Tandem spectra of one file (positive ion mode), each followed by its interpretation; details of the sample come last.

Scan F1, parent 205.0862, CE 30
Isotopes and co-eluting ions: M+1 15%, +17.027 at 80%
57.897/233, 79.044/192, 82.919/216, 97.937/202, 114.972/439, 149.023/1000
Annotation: Likely formula C12H12O3 ([M+H]+, ion C12H13O3+). Much of the strong signal is not assigned to this ion. Eluted at 1.6 min.

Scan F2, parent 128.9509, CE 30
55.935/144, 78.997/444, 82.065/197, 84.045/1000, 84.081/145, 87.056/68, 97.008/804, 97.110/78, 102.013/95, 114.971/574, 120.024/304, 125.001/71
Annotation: No formula scored well. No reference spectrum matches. Eluted at 1.6 min.

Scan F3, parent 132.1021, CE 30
44.050/30, 69.070/29, 72.937/32, 86.097/1000 C5H12N+ (CH2O2 lost), 87.100/39, 88.004/32, 90.948/50, 113.964/72, 125.961/27, 132.102/39 precursor
Annotation: Tentatively Isoleucine, CCC(C)C(N)C(=O)O or a related isomer (C6H13NO2, [M+H]+). Likely class: Carboxylic acids and derivatives. (p = 0.61) The spectrum may be mixed. Eluted at 1.6 min.
Chance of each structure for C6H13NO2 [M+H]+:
  Isoleucine, CCC(C)C(N)C(=O)O 0.61
  Leucine, CC(C)CC(N)C(=O)O 0.06
  something else 0.33

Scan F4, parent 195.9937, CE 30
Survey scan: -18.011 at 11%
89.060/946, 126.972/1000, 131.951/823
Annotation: Reads as inorganic or metal-containing ion. This scan alone may not settle the call. (p = 0.78). Eluted at 1.6 min.

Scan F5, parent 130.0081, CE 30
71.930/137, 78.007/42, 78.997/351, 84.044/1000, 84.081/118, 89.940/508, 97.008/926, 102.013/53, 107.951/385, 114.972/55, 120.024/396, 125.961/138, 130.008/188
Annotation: No formula scored well. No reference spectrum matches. The spectrum may be mixed. Eluted at 1.6 min.

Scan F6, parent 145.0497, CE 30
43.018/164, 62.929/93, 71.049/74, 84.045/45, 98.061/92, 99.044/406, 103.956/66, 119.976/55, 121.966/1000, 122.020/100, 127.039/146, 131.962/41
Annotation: Composition C6H9O4+; not identified further. Much of the strong signal is not assigned to this ion. The spectrum may be mixed. Eluted at 1.6 min.

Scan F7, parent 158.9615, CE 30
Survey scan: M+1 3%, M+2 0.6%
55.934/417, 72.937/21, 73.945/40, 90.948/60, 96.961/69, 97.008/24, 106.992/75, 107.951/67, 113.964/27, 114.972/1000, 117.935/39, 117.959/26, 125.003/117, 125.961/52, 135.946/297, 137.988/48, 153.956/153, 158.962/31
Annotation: Reads as inorganic or metal-containing ion. (p = 0.80). Eluted at 1.6 min.

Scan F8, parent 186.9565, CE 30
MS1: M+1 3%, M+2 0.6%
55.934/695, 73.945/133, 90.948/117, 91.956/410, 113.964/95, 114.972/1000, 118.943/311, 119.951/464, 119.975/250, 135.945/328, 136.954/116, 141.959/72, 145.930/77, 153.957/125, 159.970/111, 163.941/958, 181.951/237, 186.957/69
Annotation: Reads as inorganic or metal-containing ion. (p = 0.80). Eluted at 1.6 min.

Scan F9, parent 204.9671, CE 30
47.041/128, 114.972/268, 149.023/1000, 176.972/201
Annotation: Reads as inorganic or metal-containing ion. This scan alone may not settle the call. (p = 0.78) The spectrum may be mixed. Eluted at 1.6 min.

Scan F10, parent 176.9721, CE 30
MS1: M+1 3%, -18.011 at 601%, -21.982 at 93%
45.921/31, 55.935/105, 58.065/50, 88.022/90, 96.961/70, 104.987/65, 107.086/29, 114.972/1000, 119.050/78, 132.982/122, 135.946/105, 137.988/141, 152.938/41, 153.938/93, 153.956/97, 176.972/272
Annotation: Reads as inorganic or metal-containing ion. (p = 0.80). Eluted at 1.6 min.

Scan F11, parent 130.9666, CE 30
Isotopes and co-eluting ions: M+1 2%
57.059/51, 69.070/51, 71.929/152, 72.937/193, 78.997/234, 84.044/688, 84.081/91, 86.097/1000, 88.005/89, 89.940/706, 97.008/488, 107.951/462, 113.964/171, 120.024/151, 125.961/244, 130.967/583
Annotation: No formula scored well. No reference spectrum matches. Eluted at 1.6 min.

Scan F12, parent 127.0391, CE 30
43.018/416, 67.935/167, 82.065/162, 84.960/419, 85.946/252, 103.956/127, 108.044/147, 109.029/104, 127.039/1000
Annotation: Composition C6H7O3+; not identified further. The spectrum may be mixed. Eluted at 1.6 min.

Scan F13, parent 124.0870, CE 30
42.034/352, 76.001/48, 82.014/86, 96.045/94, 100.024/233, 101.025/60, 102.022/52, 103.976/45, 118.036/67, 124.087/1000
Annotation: Ion formula probably C6H10N3+. Eluted at 1.6 min.

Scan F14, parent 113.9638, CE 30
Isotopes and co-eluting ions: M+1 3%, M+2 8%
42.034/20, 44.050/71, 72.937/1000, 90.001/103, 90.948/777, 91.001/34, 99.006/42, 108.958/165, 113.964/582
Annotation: Reads as iron adduct ion (FeC2H4NO+). (p = 0.97). Eluted at 1.6 min.

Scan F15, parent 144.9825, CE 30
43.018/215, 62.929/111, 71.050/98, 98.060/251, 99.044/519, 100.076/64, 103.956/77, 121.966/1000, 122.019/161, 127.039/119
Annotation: Reads as inorganic or metal-containing ion. This scan alone may not settle the call. (p = 0.78) The spectrum may be mixed. Eluted at 1.7 min.

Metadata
MS platform: Thermo Orbitrap Exploris 120
Sample metadata: group: thermophile; method: positive ion mode; strain: isolate CR2; treatment: thermophilic isolate inoculated, 55 C for 48 hours; material: sterilized milk culture; chromatography: Reversed phase; ACQUITY UPLC HSS T3 (150 x 2.1mm,1.8um)
Data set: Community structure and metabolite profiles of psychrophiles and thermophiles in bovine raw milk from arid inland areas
